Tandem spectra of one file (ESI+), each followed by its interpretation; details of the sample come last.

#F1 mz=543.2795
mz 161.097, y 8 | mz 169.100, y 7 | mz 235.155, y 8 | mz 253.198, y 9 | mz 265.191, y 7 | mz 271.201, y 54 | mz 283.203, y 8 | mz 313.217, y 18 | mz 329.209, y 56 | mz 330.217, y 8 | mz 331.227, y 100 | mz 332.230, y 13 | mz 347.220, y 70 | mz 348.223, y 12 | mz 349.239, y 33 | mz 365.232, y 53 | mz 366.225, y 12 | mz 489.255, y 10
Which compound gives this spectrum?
C27H43O11+; most likely C27H42O11 as [M+H]+. No structure assigned. Confidence 0.83. Retention 178 s.
Peaks: 365.232 C21H33O5+; 349.239 C21H33O4+; 347.220 C21H31O4+; 331.227 C21H31O3+; 329.209 C21H29O3+; 313.217 C21H29O2+; 283.203 C20H27O+; 265.191 C20H25+; 235.155 C11H23O5+; 169.100 C13H13+
Possible structures for C27H42O11 [M+H]+ (probability): CC12CCC(OC3OC(C(=O)O)C(O)C(O)C3O)CC1CCC1C2C(=O)CC2(C)C1CCC2(O)C(O)CO (0.15); Cortolone-3-glucuronide, CC12CC(OC3OC(C(=O)O)C(O)C(O)C3O)CCC1CCC1C2C(=O)CC2(C)C1CCC2(O)C(O)CO (0.10); CC12CCC(O)CC1CCC1C2C(O)CC2(C)C1CCC2(O)C(=O)COC1OC(C(=O)O)C(O)C(O)C1O (0.04); something else (0.71)

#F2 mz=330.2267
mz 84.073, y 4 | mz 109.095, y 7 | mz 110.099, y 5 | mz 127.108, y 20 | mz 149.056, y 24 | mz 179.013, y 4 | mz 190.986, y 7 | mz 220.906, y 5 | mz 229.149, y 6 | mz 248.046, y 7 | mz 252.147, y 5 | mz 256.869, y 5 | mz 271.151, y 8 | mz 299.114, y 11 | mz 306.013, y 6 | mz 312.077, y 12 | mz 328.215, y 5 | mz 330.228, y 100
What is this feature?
Composition C17H32NO5+; not identified further. A better scan would help confirm this. Retention 179 s.

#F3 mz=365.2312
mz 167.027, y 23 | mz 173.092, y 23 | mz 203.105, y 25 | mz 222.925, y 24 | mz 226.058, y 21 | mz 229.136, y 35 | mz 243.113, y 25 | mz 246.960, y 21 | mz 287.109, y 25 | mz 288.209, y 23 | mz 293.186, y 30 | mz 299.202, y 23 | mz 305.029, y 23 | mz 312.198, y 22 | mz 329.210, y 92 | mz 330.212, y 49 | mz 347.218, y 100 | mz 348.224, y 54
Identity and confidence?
Composition C21H33O5+; not identified further. Retention 179 s.

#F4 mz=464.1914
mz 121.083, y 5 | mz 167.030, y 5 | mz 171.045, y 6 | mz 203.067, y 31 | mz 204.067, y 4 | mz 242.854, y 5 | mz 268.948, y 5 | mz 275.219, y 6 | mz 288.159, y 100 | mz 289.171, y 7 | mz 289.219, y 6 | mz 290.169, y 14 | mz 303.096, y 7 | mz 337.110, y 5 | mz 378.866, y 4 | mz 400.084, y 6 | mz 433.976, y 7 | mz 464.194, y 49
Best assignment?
C23H30NO9+; most likely C23H29NO9 as [M+H]+. No structure assigned. Class: Organooxygen compounds. A better scan would help confirm this. Confidence 0.92. Retention 181 s.
Peaks: 464.194 C23H30NO9+ (precursor); 288.159 C17H22NO3+; 171.045 C11H7O2+
Possible structures for C23H29NO9 [M+H]+ (probability): COc1cc(C=CC=CC(=O)N2CCCCC2)ccc1OC1OC(C(=O)O)C(O)C(O)C1O (in silico) (0.19); COc1ccc(C=CC=CC(=O)N2CCCCC2)cc1OC1OC(C(=O)O)C(O)C(O)C1O (in silico) (0.03); something else (0.78)

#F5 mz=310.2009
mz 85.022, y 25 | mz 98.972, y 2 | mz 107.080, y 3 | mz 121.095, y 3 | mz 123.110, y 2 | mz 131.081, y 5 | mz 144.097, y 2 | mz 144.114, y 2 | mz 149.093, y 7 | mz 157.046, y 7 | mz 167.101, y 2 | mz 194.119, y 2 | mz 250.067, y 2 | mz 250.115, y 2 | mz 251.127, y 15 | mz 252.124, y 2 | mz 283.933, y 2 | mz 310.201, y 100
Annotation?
Composition C17H28NO4+; not identified further. Retention 181 s.

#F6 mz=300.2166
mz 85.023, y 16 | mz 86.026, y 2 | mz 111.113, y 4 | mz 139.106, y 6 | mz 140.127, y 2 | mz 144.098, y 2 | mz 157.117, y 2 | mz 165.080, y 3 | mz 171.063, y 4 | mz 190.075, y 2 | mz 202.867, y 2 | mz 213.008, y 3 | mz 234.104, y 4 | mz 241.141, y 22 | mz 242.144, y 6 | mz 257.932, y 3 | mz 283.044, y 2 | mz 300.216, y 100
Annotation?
Composition C16H30NO4+; not identified further. Retention 183 s.

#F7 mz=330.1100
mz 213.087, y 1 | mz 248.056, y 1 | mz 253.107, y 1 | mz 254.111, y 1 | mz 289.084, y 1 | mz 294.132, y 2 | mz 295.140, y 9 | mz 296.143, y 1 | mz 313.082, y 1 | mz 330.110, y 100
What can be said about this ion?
Best ion formula, uncertain: C16H17ClN5O+. Confidence 0.63. Retention 183 s.
Peaks: 330.110 C16H17ClN5O+ (precursor); 313.082 C16H14ClN4O+; 294.132 C16H16N5O+; 289.084 C14H14ClN4O+; 253.107 C14H13N4O+; 248.056 C12H11ClN3O+

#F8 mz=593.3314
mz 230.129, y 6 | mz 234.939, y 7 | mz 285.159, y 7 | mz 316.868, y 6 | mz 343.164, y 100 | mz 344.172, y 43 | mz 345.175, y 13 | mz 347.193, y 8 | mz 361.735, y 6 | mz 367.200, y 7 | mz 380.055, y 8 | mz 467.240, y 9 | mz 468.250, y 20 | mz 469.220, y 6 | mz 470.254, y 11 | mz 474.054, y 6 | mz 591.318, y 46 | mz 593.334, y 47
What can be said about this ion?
C33H45N4O6+; most likely C33H44N4O6 as [M+H]+. No structure assigned. Class: Tetrapyrroles and derivatives. A better scan would help confirm this. Confidence 0.81. Retention 183 s.
Peaks: 593.334 C33H45N4O6+ (precursor); 467.240 C28H35O6+; 344.172 C22H22N3O+; 343.164 C19H23N2O4+; 285.159 C17H21N2O2+
Possible structures for C33H44N4O6 [M+H]+ (probability): CCC1=C(C)C(=O)NC1CC1=NC(=Cc2[nH]c(CC3NC(=O)C(CC)C3C)c(C)c2CCC(=O)O)C(CCC(=O)O)=C1C (in silico) (0.10); CCC=C(C)C(Cc1[nH]c(C=C2N=C(CC3NC(=O)C(C)=C3CC)C(C)=C2CCC(=O)O)c(CCC(=O)O)c1C)NC=O (0.03); something else (0.87)

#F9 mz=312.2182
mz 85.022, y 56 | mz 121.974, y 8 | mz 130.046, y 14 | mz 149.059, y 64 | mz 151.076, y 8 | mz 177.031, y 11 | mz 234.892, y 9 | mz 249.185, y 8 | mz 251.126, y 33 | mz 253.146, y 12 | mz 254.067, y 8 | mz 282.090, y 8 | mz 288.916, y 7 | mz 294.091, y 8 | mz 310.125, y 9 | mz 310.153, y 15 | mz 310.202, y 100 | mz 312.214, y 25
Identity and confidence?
Best ion formula, uncertain: C17H30NO4+. A better scan would help confirm this. Retention 188 s.

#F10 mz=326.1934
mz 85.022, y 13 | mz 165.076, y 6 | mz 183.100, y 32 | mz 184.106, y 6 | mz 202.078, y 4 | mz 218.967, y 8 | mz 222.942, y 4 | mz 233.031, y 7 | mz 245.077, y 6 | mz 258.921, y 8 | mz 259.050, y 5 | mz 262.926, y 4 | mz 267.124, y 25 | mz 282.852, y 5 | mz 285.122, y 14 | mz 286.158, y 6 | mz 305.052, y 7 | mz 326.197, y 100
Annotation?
Best ion formula, uncertain: C17H28NO5+. A better scan would help confirm this. Retention 191 s.

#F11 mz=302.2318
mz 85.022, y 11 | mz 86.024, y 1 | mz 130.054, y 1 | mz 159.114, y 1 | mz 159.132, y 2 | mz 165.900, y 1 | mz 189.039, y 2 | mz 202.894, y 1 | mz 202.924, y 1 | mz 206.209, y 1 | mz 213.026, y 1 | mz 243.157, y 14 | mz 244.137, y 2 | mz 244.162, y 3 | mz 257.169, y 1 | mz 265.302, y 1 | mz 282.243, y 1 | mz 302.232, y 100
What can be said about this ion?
Composition C16H32NO4+; not identified further. A better scan would help confirm this. Retention 193 s.

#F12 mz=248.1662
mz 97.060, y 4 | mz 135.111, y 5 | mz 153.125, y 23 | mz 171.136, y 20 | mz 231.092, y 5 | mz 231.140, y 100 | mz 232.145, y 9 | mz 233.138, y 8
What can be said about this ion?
Best ion formula, uncertain: C12H26NO2S+. This ion alone may not settle the call. Confidence 0.56. Retention 194 s.
Peaks: 231.140 C12H23O2S+; 171.136 C10H19O2+; 153.125 C10H17O+

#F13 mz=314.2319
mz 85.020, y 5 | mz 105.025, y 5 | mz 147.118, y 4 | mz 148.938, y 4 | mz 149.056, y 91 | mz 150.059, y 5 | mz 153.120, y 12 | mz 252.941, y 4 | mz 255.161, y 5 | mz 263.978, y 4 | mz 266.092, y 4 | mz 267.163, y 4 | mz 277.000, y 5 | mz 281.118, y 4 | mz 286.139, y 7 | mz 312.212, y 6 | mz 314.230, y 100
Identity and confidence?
Composition C17H32NO4+; not identified further. A better scan would help confirm this. Retention 195 s.

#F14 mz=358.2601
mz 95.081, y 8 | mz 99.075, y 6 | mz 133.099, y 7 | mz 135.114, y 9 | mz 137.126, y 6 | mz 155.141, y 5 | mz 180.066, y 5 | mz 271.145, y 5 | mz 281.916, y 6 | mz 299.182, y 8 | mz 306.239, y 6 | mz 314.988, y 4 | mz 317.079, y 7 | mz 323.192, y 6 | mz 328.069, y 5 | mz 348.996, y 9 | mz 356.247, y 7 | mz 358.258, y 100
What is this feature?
Best ion formula, uncertain: C19H36NO5+. A better scan would help confirm this. Retention 203 s.

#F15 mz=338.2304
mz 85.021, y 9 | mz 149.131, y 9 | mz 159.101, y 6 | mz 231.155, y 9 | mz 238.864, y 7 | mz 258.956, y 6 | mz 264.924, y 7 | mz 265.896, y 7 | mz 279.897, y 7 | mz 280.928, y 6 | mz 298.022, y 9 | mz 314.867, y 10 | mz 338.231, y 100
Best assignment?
Best ion formula, uncertain: C19H32NO4+. A better scan would help confirm this. Retention 203 s.

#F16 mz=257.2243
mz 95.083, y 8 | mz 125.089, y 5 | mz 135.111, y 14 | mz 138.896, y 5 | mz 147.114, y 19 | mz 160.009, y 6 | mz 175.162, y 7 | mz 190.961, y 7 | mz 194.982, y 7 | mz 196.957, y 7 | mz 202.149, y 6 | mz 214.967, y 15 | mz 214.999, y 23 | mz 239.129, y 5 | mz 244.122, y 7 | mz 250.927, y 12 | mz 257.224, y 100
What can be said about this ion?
Best ion formula, uncertain: C19H29+. A better scan would help confirm this. Retention 204 s.

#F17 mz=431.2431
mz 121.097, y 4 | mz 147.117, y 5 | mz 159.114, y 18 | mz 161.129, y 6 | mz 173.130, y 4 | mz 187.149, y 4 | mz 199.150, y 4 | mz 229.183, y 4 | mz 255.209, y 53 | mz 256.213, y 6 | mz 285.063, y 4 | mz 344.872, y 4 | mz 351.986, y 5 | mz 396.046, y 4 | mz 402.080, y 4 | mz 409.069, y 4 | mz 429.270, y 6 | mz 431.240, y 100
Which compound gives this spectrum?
Best ion formula, uncertain: C25H35O6+. Confidence 0.63. Retention 206 s.
Peaks: 431.240 C25H35O6+ (precursor); 255.209 C19H27+; 173.130 C13H17+; 147.117 C11H15+

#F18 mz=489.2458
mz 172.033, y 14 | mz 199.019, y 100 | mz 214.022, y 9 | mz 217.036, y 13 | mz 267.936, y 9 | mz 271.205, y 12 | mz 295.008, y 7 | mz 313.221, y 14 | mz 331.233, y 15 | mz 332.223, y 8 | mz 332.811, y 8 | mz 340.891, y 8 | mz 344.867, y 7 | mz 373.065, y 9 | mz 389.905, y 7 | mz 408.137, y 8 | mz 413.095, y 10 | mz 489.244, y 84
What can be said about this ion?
Tentatively Androsterone glucuronide, CC12CCC3C(CCC4CC(OC5OC(C(=O)O)C(O)C(O)C5O)CCC43C)C1CCC2=O or a related isomer (C25H38O8, [M+Na]+). Confidence 0.58. Retention 206 s.
Peaks: 489.244 C25H38NaO8+ (precursor); 217.036 C8H9O7+
Possible structures for C25H38O8 [M+Na]+ (probability): Androsterone glucuronide, CC12CCC3C(CCC4CC(OC5OC(C(=O)O)C(O)C(O)C5O)CCC43C)C1CCC2=O (0.38); something else (0.62)

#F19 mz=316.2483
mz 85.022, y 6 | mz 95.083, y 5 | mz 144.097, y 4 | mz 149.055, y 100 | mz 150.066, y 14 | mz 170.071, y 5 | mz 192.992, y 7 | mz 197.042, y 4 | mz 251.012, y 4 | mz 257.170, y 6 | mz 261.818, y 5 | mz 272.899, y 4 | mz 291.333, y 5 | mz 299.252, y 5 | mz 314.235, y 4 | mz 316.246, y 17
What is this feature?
Composition C17H34NO4+; not identified further. A better scan would help confirm this. Some main peaks are unassigned, so the spectrum may be mixed. Retention 208 s.

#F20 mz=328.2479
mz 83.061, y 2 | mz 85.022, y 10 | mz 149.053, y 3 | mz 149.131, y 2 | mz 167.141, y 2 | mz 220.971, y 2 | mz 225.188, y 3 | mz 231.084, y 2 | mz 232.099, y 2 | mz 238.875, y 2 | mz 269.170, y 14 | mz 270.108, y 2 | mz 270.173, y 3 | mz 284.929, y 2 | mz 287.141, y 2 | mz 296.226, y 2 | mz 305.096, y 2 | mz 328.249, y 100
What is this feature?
Best ion formula, uncertain: C18H34NO4+. A better scan would help confirm this. Retention 211 s.

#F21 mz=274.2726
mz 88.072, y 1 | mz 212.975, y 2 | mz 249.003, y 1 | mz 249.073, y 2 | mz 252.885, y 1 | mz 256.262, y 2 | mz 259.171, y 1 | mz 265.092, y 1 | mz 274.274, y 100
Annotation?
Best ion formula, uncertain: C16H36NO2+. Retention 224 s.

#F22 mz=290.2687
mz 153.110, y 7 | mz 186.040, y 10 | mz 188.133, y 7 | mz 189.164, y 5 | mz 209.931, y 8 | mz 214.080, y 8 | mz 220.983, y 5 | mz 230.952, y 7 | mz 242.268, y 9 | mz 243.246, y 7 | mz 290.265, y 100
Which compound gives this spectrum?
Best ion formula, uncertain: C16H36NO3+. A better scan would help confirm this. Retention 227 s.

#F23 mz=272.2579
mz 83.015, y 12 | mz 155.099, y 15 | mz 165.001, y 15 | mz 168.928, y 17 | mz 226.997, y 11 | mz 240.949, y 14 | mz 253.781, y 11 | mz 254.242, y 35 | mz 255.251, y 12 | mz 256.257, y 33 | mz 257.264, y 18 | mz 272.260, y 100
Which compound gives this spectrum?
Best ion formula, uncertain: C16H34NO2+. A better scan would help confirm this. Some main peaks are unassigned, so the spectrum may be mixed. Retention 231 s.

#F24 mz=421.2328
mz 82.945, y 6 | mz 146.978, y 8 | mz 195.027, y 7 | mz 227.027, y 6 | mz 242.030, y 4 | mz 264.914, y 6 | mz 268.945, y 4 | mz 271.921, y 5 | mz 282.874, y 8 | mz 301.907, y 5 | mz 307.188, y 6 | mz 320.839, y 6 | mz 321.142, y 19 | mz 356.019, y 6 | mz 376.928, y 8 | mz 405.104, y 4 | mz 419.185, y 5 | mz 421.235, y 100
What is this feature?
[M+Na]+ of C18H39O7P; best candidate, uncertain: Tri(butoxyethyl)phosphate, CCCCOCCOP(=O)(OCCOCCCC)OCCOCCCC. Retention 274 s.

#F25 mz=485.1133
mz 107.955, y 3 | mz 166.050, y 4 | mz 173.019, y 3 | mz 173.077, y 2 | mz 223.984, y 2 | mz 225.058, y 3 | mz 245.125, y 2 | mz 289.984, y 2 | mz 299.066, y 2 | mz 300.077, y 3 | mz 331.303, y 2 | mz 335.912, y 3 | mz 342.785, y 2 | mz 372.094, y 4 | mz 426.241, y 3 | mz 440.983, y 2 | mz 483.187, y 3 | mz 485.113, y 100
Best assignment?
Best ion formula, uncertain: C23H21F3N2NaO3S+. This ion alone may not settle the call. Confidence 0.69. Retention 304 s.

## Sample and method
Organism or sample type: Homo sapiens
MS platform: maXis
Study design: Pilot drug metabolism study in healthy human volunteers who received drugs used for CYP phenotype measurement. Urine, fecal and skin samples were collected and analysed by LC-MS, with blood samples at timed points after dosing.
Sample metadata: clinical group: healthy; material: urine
Title: DrugMetabolism
Tags: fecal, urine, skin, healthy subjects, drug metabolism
